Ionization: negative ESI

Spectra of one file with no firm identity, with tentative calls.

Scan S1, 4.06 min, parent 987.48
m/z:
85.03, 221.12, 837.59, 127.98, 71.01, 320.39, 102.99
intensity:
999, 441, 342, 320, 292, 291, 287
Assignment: Tentative composition C48H75O21-.

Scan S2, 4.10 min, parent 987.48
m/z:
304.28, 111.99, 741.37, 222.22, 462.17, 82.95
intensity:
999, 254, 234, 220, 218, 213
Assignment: Tentative composition C48H75O21-.

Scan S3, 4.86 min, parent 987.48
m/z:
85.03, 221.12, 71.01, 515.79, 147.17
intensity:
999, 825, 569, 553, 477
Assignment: Tentative composition C48H75O21-.

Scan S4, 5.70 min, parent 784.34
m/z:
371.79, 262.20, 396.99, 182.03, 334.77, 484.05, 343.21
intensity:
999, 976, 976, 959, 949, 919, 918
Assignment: Composition C43H50N3O11-; not identified further. This scan alone may not settle the call.

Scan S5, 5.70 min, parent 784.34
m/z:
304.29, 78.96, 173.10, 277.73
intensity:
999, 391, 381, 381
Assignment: Composition C43H50N3O11-; not identified further. This scan alone may not settle the call.

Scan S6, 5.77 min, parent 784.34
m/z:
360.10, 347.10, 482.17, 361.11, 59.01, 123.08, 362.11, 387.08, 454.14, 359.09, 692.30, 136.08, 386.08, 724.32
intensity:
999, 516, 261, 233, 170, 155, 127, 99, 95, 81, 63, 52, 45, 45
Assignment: [M-H]- of C43H51N3O11; best candidate, uncertain: Rifaximin, COC1C=COC2(C)Oc3c(C)c(O)c4c(O)c(c5c(nc6cc(C)ccn65)c4c3C2=O)NC(=O)C(C)=CC=CC(C)C(O)C(C)C(O)C(C)C(OC(C)=O)C1C. Likely class: Macrolactams. (p = 0.57).
Structure candidates for C43H51N3O11 [M-H]-, most likely first: Rifaximin, COC1C=COC2(C)Oc3c(C)c(O)c4c(O)c(c5c(nc6cc(C)ccn65)c4c3C2=O)NC(=O)C(C)=CC=CC(C)C(O)C(C)C(O)C(C)C(OC(C)=O)C1C 57%; COC1C=COC2(C)Oc3c(C)c(O)c4c(O)c(c5c(nc6cc(C)ccn65)c4c3C2=O)NC(=O)C(C)=CC=CC(C)C(O)C(C)C(O)C2CC2(OC(C)O)C1C 6%; COC1C=COC2(C)Oc3c(C)c(O)c4c(O)c(c5c(nc6c(C)cccn65)c4c3C2=O)NC(=O)C(C)=CC=CC(C)C(O)C(C)C(O)C(C)C(OC(C)=O)C1C 5%; CC(=O)OC1C(C)C(CO)C=COC2(C)Oc3c(C)c(O)c4c(O)c(c5c(nc6cc(C)ccn65)c4c3C2=O)NC(=O)C(C)=CC=CC(C)C(O)C(C)C(O)C1C 5%; not listed 27%

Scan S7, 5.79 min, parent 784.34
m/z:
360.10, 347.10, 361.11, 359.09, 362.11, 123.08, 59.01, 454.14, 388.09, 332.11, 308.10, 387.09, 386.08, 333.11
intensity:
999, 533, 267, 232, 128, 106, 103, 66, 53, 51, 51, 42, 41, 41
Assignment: [M-H]- of C43H51N3O11; best candidate, uncertain: Rifaximin, COC1C=COC2(C)Oc3c(C)c(O)c4c(O)c(c5c(nc6cc(C)ccn65)c4c3C2=O)NC(=O)C(C)=CC=CC(C)C(O)C(C)C(O)C(C)C(OC(C)=O)C1C. Likely class: Macrolactams. (p = 0.57).
Structure candidates for C43H51N3O11 [M-H]-, most likely first: Rifaximin, COC1C=COC2(C)Oc3c(C)c(O)c4c(O)c(c5c(nc6cc(C)ccn65)c4c3C2=O)NC(=O)C(C)=CC=CC(C)C(O)C(C)C(O)C(C)C(OC(C)=O)C1C 57%; COC1C=COC2(C)Oc3c(C)c(O)c4c(O)c(c5c(nc6cc(C)ccn65)c4c3C2=O)NC(=O)C(C)=CC=CC(C)C(O)C(C)C(O)C2CC2(OC(C)O)C1C 6%; COC1C=COC2(C)Oc3c(C)c(O)c4c(O)c(c5c(nc6c(C)cccn65)c4c3C2=O)NC(=O)C(C)=CC=CC(C)C(O)C(C)C(O)C(C)C(OC(C)=O)C1C 5%; CC(=O)OC1C(C)C(CO)C=COC2(C)Oc3c(C)c(O)c4c(O)c(c5c(nc6cc(C)ccn65)c4c3C2=O)NC(=O)C(C)=CC=CC(C)C(O)C(C)C(O)C1C 5%; not listed 27%

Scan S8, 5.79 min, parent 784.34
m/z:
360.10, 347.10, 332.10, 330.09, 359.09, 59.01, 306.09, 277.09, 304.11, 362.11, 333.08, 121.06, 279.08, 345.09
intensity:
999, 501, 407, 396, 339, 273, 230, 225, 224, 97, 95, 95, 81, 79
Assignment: Ion C43H50N3O11-, likely [M-H]- of C43H51N3O11; structure open. (p = 0.99).
Structure candidates for C43H51N3O11 [M-H]-, most likely first: Rifaximin, COC1C=COC2(C)Oc3c(C)c(O)c4c(O)c(c5c(nc6cc(C)ccn65)c4c3C2=O)NC(=O)C(C)=CC=CC(C)C(O)C(C)C(O)C(C)C(OC(C)=O)C1C 13%; not listed 87%

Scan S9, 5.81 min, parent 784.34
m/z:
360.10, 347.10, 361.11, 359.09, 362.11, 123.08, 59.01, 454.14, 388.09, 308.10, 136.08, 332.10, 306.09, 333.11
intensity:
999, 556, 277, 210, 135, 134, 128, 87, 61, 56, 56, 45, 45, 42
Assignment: [M-H]- of C43H51N3O11; best candidate, uncertain: Rifaximin, COC1C=COC2(C)Oc3c(C)c(O)c4c(O)c(c5c(nc6cc(C)ccn65)c4c3C2=O)NC(=O)C(C)=CC=CC(C)C(O)C(C)C(O)C(C)C(OC(C)=O)C1C. Likely class: Macrolactams. (p = 0.57).
Structure candidates for C43H51N3O11 [M-H]-, most likely first: Rifaximin, COC1C=COC2(C)Oc3c(C)c(O)c4c(O)c(c5c(nc6cc(C)ccn65)c4c3C2=O)NC(=O)C(C)=CC=CC(C)C(O)C(C)C(O)C(C)C(OC(C)=O)C1C 57%; COC1C=COC2(C)Oc3c(C)c(O)c4c(O)c(c5c(nc6cc(C)ccn65)c4c3C2=O)NC(=O)C(C)=CC=CC(C)C(O)C(C)C(O)C2CC2(OC(C)O)C1C 6%; COC1C=COC2(C)Oc3c(C)c(O)c4c(O)c(c5c(nc6c(C)cccn65)c4c3C2=O)NC(=O)C(C)=CC=CC(C)C(O)C(C)C(O)C(C)C(OC(C)=O)C1C 5%; CC(=O)OC1C(C)C(CO)C=COC2(C)Oc3c(C)c(O)c4c(O)c(c5c(nc6cc(C)ccn65)c4c3C2=O)NC(=O)C(C)=CC=CC(C)C(O)C(C)C(O)C1C 5%; not listed 27%

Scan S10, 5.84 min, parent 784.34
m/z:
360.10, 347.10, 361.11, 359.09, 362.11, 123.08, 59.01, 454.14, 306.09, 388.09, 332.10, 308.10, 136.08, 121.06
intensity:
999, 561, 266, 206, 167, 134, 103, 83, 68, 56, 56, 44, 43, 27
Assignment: [M-H]- of C43H51N3O11; best candidate, uncertain: Rifaximin, COC1C=COC2(C)Oc3c(C)c(O)c4c(O)c(c5c(nc6cc(C)ccn65)c4c3C2=O)NC(=O)C(C)=CC=CC(C)C(O)C(C)C(O)C(C)C(OC(C)=O)C1C. Likely class: Macrolactams. (p = 0.57).
Structure candidates for C43H51N3O11 [M-H]-, most likely first: Rifaximin, COC1C=COC2(C)Oc3c(C)c(O)c4c(O)c(c5c(nc6cc(C)ccn65)c4c3C2=O)NC(=O)C(C)=CC=CC(C)C(O)C(C)C(O)C(C)C(OC(C)=O)C1C 57%; COC1C=COC2(C)Oc3c(C)c(O)c4c(O)c(c5c(nc6cc(C)ccn65)c4c3C2=O)NC(=O)C(C)=CC=CC(C)C(O)C(C)C(O)C2CC2(OC(C)O)C1C 6%; COC1C=COC2(C)Oc3c(C)c(O)c4c(O)c(c5c(nc6c(C)cccn65)c4c3C2=O)NC(=O)C(C)=CC=CC(C)C(O)C(C)C(O)C(C)C(OC(C)=O)C1C 5%; CC(=O)OC1C(C)C(CO)C=COC2(C)Oc3c(C)c(O)c4c(O)c(c5c(nc6cc(C)ccn65)c4c3C2=O)NC(=O)C(C)=CC=CC(C)C(O)C(C)C(O)C1C 5%; not listed 27%

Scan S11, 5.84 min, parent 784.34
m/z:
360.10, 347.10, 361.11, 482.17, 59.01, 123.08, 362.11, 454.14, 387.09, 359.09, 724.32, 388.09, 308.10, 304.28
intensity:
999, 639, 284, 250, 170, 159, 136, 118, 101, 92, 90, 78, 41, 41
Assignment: [M-H]- of C43H51N3O11; best candidate, uncertain: Rifaximin, COC1C=COC2(C)Oc3c(C)c(O)c4c(O)c(c5c(nc6cc(C)ccn65)c4c3C2=O)NC(=O)C(C)=CC=CC(C)C(O)C(C)C(O)C(C)C(OC(C)=O)C1C. Likely class: Macrolactams. (p = 0.57).
Structure candidates for C43H51N3O11 [M-H]-, most likely first: Rifaximin, COC1C=COC2(C)Oc3c(C)c(O)c4c(O)c(c5c(nc6cc(C)ccn65)c4c3C2=O)NC(=O)C(C)=CC=CC(C)C(O)C(C)C(O)C(C)C(OC(C)=O)C1C 57%; COC1C=COC2(C)Oc3c(C)c(O)c4c(O)c(c5c(nc6cc(C)ccn65)c4c3C2=O)NC(=O)C(C)=CC=CC(C)C(O)C(C)C(O)C2CC2(OC(C)O)C1C 6%; COC1C=COC2(C)Oc3c(C)c(O)c4c(O)c(c5c(nc6c(C)cccn65)c4c3C2=O)NC(=O)C(C)=CC=CC(C)C(O)C(C)C(O)C(C)C(OC(C)=O)C1C 5%; CC(=O)OC1C(C)C(CO)C=COC2(C)Oc3c(C)c(O)c4c(O)c(c5c(nc6cc(C)ccn65)c4c3C2=O)NC(=O)C(C)=CC=CC(C)C(O)C(C)C(O)C1C 5%; not listed 27%

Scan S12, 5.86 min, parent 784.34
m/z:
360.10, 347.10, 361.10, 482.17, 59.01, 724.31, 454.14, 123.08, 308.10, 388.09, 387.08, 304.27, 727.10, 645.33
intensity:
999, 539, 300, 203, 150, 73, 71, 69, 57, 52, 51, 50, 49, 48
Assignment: [M-H]- of C43H51N3O11; best candidate, uncertain: Rifaximin, COC1C=COC2(C)Oc3c(C)c(O)c4c(O)c(c5c(nc6cc(C)ccn65)c4c3C2=O)NC(=O)C(C)=CC=CC(C)C(O)C(C)C(O)C(C)C(OC(C)=O)C1C. Likely class: Macrolactams. (p = 0.56).
Structure candidates for C43H51N3O11 [M-H]-, most likely first: Rifaximin, COC1C=COC2(C)Oc3c(C)c(O)c4c(O)c(c5c(nc6cc(C)ccn65)c4c3C2=O)NC(=O)C(C)=CC=CC(C)C(O)C(C)C(O)C(C)C(OC(C)=O)C1C 56%; COC1C=COC2(C)Oc3c(C)c(O)c4c(O)c(c5c(nc6cc(C)ccn65)c4c3C2=O)NC(=O)C(C)=CC=CC(C)C(O)C(C)C(O)C2CC2(OC(C)O)C1C 6%; COC1C=COC2(C)Oc3c(C)c(O)c4c(O)c(c5c(nc6c(C)cccn65)c4c3C2=O)NC(=O)C(C)=CC=CC(C)C(O)C(C)C(O)C(C)C(OC(C)=O)C1C 5%; CC(=O)OC1C(C)C(CO)C=COC2(C)Oc3c(C)c(O)c4c(O)c(c5c(nc6cc(C)ccn65)c4c3C2=O)NC(=O)C(C)=CC=CC(C)C(O)C(C)C(O)C1C 5%; not listed 28%

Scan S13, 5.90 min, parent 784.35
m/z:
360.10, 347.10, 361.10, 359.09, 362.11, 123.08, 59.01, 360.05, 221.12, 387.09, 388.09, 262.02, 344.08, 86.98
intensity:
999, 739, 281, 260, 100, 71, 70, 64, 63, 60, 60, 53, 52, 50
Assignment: [M-H]- of C43H51N3O11; best candidate, uncertain: Rifaximin, COC1C=COC2(C)Oc3c(C)c(O)c4c(O)c(c5c(nc6cc(C)ccn65)c4c3C2=O)NC(=O)C(C)=CC=CC(C)C(O)C(C)C(O)C(C)C(OC(C)=O)C1C. Likely class: Macrolactams. (p = 0.57).
Structure candidates for C43H51N3O11 [M-H]-, most likely first: Rifaximin, COC1C=COC2(C)Oc3c(C)c(O)c4c(O)c(c5c(nc6cc(C)ccn65)c4c3C2=O)NC(=O)C(C)=CC=CC(C)C(O)C(C)C(O)C(C)C(OC(C)=O)C1C 57%; COC1C=COC2(C)Oc3c(C)c(O)c4c(O)c(c5c(nc6cc(C)ccn65)c4c3C2=O)NC(=O)C(C)=CC=CC(C)C(O)C(C)C(O)C2CC2(OC(C)O)C1C 6%; COC1C=COC2(C)Oc3c(C)c(O)c4c(O)c(c5c(nc6c(C)cccn65)c4c3C2=O)NC(=O)C(C)=CC=CC(C)C(O)C(C)C(O)C(C)C(OC(C)=O)C1C 5%; CC(=O)OC1C(C)C(CO)C=COC2(C)Oc3c(C)c(O)c4c(O)c(c5c(nc6cc(C)ccn65)c4c3C2=O)NC(=O)C(C)=CC=CC(C)C(O)C(C)C(O)C1C 5%; not listed 27%

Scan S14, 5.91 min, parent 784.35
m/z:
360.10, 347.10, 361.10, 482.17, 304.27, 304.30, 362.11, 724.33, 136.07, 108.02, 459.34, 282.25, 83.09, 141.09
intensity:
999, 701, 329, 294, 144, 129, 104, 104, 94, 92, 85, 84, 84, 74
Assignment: Ion C43H50N3O11-, likely [M-H]- of C43H51N3O11; structure open. (p = 0.88).
Structure candidates for C43H51N3O11 [M-H]-, most likely first: Rifaximin, COC1C=COC2(C)Oc3c(C)c(O)c4c(O)c(c5c(nc6cc(C)ccn65)c4c3C2=O)NC(=O)C(C)=CC=CC(C)C(O)C(C)C(O)C(C)C(OC(C)=O)C1C 30%; COC1C=COC2(C)Oc3c(C)c(O)c4c(c3C2=O)C(=N)C(Nc2ccccc2)=C(NC(=O)C(C)=CC=CC(C)C(O)C(C)C(O)C(C)C(OC(C)=O)C1C)C4=O 3%; not listed 67%

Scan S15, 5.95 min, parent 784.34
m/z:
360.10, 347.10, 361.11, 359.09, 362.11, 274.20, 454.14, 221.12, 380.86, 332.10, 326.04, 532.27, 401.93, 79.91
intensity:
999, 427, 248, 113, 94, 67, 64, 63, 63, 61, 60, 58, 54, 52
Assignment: [M-H]- of C43H51N3O11; best candidate, uncertain: Rifaximin, COC1C=COC2(C)Oc3c(C)c(O)c4c(O)c(c5c(nc6cc(C)ccn65)c4c3C2=O)NC(=O)C(C)=CC=CC(C)C(O)C(C)C(O)C(C)C(OC(C)=O)C1C.

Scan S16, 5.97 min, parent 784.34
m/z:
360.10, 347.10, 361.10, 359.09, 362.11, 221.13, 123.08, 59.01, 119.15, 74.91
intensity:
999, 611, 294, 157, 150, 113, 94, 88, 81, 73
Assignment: [M-H]- of C43H51N3O11; best candidate, uncertain: Rifaximin, COC1C=COC2(C)Oc3c(C)c(O)c4c(O)c(c5c(nc6cc(C)ccn65)c4c3C2=O)NC(=O)C(C)=CC=CC(C)C(O)C(C)C(O)C(C)C(OC(C)=O)C1C.

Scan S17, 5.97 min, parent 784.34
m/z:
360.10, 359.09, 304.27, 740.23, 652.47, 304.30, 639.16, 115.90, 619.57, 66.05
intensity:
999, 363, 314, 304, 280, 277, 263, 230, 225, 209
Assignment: [M-H]- of C43H51N3O11; probably Rifaximin, COC1C=COC2(C)Oc3c(C)c(O)c4c(O)c(c5c(nc6cc(C)ccn65)c4c3C2=O)NC(=O)C(C)=CC=CC(C)C(O)C(C)C(O)C(C)C(OC(C)=O)C1C or a near isomer.

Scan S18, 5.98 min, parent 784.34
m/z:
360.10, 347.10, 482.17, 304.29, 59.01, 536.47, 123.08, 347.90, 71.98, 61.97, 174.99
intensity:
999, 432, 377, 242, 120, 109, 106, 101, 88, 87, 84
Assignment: [M-H]- of C43H51N3O11; best candidate, uncertain: Rifaximin, COC1C=COC2(C)Oc3c(C)c(O)c4c(O)c(c5c(nc6cc(C)ccn65)c4c3C2=O)NC(=O)C(C)=CC=CC(C)C(O)C(C)C(O)C(C)C(OC(C)=O)C1C. Likely class: Macrolactams. (p = 0.54).
Structure candidates for C43H51N3O11 [M-H]-, most likely first: Rifaximin, COC1C=COC2(C)Oc3c(C)c(O)c4c(O)c(c5c(nc6cc(C)ccn65)c4c3C2=O)NC(=O)C(C)=CC=CC(C)C(O)C(C)C(O)C(C)C(OC(C)=O)C1C 54%; COC1C=COC2(C)Oc3c(C)c(O)c4c(O)c(c5c(nc6cc(C)ccn65)c4c3C2=O)NC(=O)C(C)=CC=CC(C)C(O)C(C)C(O)C2CC2(OC(C)O)C1C 6%; COC1C=COC2(C)Oc3c(C)c(O)c4c(O)c(c5c(nc6c(C)cccn65)c4c3C2=O)NC(=O)C(C)=CC=CC(C)C(O)C(C)C(O)C(C)C(OC(C)=O)C1C 5%; CC(=O)OC1C(C)C(CO)C=COC2(C)Oc3c(C)c(O)c4c(O)c(c5c(nc6cc(C)ccn65)c4c3C2=O)NC(=O)C(C)=CC=CC(C)C(O)C(C)C(O)C1C 5%; not listed 30%

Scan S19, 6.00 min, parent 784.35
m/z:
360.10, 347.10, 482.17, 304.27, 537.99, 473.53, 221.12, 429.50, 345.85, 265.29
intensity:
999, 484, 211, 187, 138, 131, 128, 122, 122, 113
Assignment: [M-H]- of C43H51N3O11; best candidate, uncertain: Rifaximin, COC1C=COC2(C)Oc3c(C)c(O)c4c(O)c(c5c(nc6cc(C)ccn65)c4c3C2=O)NC(=O)C(C)=CC=CC(C)C(O)C(C)C(O)C(C)C(OC(C)=O)C1C.

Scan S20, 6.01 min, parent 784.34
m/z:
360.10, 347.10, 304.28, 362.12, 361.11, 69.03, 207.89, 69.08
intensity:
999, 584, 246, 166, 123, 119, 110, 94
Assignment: [M-H]- of C43H51N3O11; best candidate, uncertain: Rifaximin, COC1C=COC2(C)Oc3c(C)c(O)c4c(O)c(c5c(nc6cc(C)ccn65)c4c3C2=O)NC(=O)C(C)=CC=CC(C)C(O)C(C)C(O)C(C)C(OC(C)=O)C1C. Likely class: Macrolactams. (p = 0.55).
Structure candidates for C43H51N3O11 [M-H]-, most likely first: Rifaximin, COC1C=COC2(C)Oc3c(C)c(O)c4c(O)c(c5c(nc6cc(C)ccn65)c4c3C2=O)NC(=O)C(C)=CC=CC(C)C(O)C(C)C(O)C(C)C(OC(C)=O)C1C 55%; COC1C=COC2(C)Oc3c(C)c(O)c4c(O)c(c5c(nc6cc(C)ccn65)c4c3C2=O)NC(=O)C(C)=CC=CC(C)C(O)C(C)C(O)C2CC2(OC(C)O)C1C 6%; COC1C=COC2(C)Oc3c(C)c(O)c4c(O)c(c5c(nc6c(C)cccn65)c4c3C2=O)NC(=O)C(C)=CC=CC(C)C(O)C(C)C(O)C(C)C(OC(C)=O)C1C 5%; CC(=O)OC1C(C)C(CO)C=COC2(C)Oc3c(C)c(O)c4c(O)c(c5c(nc6cc(C)ccn65)c4c3C2=O)NC(=O)C(C)=CC=CC(C)C(O)C(C)C(O)C1C 5%; not listed 29%

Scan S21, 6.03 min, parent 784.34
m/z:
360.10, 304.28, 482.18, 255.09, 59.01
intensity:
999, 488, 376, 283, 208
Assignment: Composition C43H50N3O11-; not identified further.

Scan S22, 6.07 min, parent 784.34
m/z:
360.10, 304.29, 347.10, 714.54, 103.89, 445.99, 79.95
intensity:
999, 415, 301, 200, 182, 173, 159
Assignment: Composition C43H50N3O11-; not identified further.

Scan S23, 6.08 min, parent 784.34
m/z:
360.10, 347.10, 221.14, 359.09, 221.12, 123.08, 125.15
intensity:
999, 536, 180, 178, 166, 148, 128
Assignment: Tentative composition C43H50N3O11-. (p = 0.66).
Structure candidates for C43H51N3O11 [M-H]-, most likely first: Rifaximin, COC1C=COC2(C)Oc3c(C)c(O)c4c(O)c(c5c(nc6cc(C)ccn65)c4c3C2=O)NC(=O)C(C)=CC=CC(C)C(O)C(C)C(O)C(C)C(OC(C)=O)C1C 22%; COC1C=COC2(C)Oc3c(C)c(O)c4c(O)c(c5c(nc6cc(C)ccn65)c4c3C2=O)NC(=O)C(C)=CC=CC(C)C(O)C(C)C(O)C2CC2(OC(C)O)C1C 5%; COC1C=COC2(C)Oc3c(C)c(O)c4c(c3C2=O)C(=N)C(Nc2ccccc2)=C(NC(=O)C(C)=CC=CC(C)C(O)C(C)C(O)C(C)C(OC(C)=O)C1C)C4=O 3%; not listed 70%

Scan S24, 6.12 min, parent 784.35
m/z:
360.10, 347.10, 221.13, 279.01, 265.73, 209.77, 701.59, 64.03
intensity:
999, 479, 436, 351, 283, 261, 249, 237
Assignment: [M-H]- of C43H51N3O11; probably Rifaximin, COC1C=COC2(C)Oc3c(C)c(O)c4c(O)c(c5c(nc6cc(C)ccn65)c4c3C2=O)NC(=O)C(C)=CC=CC(C)C(O)C(C)C(O)C(C)C(OC(C)=O)C1C or a near isomer. Likely class: Macrolactams. (p = 0.88).
Structure candidates for C43H51N3O11 [M-H]-, most likely first: Rifaximin, COC1C=COC2(C)Oc3c(C)c(O)c4c(O)c(c5c(nc6cc(C)ccn65)c4c3C2=O)NC(=O)C(C)=CC=CC(C)C(O)C(C)C(O)C(C)C(OC(C)=O)C1C 49%; COC(=O)C1C(C)C(OC)C=COC2(C)Oc3c(C)c(O)c4c(O)c(c5c(nc6cc(C)ccn65)c4c3C2=O)NC(=O)C(C)=CC=CC(C)C(O)C(C)C(O)C1C 7%; COC1C=COC2(C)Oc3c(C)c(O)c4c(O)c(c5c(nc6cc(C)ccn65)c4c3C2=O)NC(=O)C(C)=CC=CC(C)C(O)C(C)C(O)CC(C)(OC(C)=O)C1C 7%; COC1C=COC2(C)Oc3c(C)c(O)c4c(O)c(c5c(nc6ccc(C)cn65)c4c3C2=O)NC(=O)C(C)=CC=CC(C)C(O)C(C)C(O)C(C)C(OC(C)=O)C1C 5%; COC1C=COC2(C)Oc3c(C)c(O)c4c(O)c(c5c(nc6cc(C)ccn65)c4c3C2=O)NC(=O)C(C)=CC=CC(C)C(O)C(C)C(O)C2CC2(OC(C)O)C1C 4%; not listed 28%

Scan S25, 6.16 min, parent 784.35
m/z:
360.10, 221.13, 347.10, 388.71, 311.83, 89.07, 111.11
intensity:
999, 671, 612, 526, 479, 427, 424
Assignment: Composition C43H50N3O11-; not identified further.

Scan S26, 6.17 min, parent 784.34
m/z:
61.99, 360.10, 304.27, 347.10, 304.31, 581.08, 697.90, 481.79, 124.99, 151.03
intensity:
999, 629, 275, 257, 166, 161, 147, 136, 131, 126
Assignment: Tentative composition C43H50N3O11-.

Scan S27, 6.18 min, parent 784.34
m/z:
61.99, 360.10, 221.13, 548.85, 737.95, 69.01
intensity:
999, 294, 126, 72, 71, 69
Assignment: Tentative composition C43H50N3O11-. This scan alone may not settle the call.

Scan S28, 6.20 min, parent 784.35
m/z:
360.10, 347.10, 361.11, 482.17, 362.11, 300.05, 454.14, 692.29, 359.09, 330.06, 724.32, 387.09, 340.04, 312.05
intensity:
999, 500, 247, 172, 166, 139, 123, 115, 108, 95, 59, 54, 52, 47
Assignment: Ion C43H50N3O11-, likely [M-H]- of C43H51N3O11; structure open. (p = 0.89).
Structure candidates for C43H51N3O11 [M-H]-, most likely first: Rifaximin, COC1C=COC2(C)Oc3c(C)c(O)c4c(O)c(c5c(nc6cc(C)ccn65)c4c3C2=O)NC(=O)C(C)=CC=CC(C)C(O)C(C)C(O)C(C)C(OC(C)=O)C1C 30%; COC1C=COC2(C)Oc3c(C)c(O)c4c(c3C2=O)C(=N)C(Nc2ccccc2)=C(NC(=O)C(C)=CC=CC(C)C(O)C(C)C(O)C(C)C(OC(C)=O)C1C)C4=O 3%; not listed 67%

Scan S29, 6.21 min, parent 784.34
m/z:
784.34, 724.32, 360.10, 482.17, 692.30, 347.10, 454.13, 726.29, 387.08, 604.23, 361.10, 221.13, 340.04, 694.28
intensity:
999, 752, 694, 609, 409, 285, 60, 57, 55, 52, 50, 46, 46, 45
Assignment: Composition C43H50N3O11-; not identified further. (p = 0.95)
